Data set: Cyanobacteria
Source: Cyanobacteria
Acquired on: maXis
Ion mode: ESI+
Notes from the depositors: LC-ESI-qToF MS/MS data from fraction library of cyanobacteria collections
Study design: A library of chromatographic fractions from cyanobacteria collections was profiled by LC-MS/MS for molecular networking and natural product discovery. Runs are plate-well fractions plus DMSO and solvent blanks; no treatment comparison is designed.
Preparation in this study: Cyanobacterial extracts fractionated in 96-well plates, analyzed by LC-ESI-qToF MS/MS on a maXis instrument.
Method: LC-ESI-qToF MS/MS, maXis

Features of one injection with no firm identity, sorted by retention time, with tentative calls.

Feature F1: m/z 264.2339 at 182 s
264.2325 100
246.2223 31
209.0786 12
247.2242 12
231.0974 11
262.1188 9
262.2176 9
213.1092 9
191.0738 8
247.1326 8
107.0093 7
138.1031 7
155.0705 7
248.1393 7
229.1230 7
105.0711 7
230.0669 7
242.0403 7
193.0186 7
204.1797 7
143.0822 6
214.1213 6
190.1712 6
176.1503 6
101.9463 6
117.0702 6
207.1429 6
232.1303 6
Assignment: Neutral losses: H2O to 246.2223. Tentative composition C17H30NO+.

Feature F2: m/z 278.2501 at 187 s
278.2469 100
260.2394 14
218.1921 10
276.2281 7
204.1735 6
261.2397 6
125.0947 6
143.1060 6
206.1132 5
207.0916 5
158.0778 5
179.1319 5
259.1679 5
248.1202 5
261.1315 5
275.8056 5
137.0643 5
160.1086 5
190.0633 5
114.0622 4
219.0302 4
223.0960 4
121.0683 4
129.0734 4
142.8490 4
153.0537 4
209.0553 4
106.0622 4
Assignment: Neutral losses: H2O to 260.2394. Assigned ions: 260.2394 C18H30N+, 218.1921 C15H24N+, 204.1735 C14H22N+, 125.0947 C8H13O+. Tentative composition C18H32NO+.

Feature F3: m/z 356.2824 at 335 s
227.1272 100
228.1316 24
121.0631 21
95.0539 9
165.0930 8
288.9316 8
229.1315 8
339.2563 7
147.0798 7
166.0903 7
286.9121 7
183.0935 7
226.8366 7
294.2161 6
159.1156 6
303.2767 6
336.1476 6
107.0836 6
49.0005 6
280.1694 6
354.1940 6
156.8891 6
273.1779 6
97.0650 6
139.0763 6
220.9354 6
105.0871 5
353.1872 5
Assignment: Tentative composition C20H38NO4+. Estimated probability 0.55.

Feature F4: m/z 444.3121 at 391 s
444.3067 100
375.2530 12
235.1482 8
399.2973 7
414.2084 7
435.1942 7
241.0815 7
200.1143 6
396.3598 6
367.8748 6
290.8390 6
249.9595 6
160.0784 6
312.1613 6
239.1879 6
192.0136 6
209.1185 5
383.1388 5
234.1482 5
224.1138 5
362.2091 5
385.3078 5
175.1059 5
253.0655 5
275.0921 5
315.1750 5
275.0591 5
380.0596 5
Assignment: Tentative composition C27H42NO4+. Another ion of the same compound would help confirm this.

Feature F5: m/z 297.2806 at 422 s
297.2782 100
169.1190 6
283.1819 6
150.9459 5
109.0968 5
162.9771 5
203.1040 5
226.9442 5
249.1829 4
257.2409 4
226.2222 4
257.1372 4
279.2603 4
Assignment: Tentative composition C19H37O2+. A better scan would help confirm this.

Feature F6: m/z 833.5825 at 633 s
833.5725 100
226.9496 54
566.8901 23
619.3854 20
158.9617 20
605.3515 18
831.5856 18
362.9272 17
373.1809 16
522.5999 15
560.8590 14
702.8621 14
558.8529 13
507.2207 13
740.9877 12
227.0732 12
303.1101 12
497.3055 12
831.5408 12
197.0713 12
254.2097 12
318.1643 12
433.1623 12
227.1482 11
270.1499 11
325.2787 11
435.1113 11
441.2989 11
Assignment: Tentative composition C50H80NaO8+. The selected precursor is its M+2 isotope peak.

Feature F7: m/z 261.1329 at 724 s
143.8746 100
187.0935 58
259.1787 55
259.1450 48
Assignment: Tentative composition C12H21O6+.
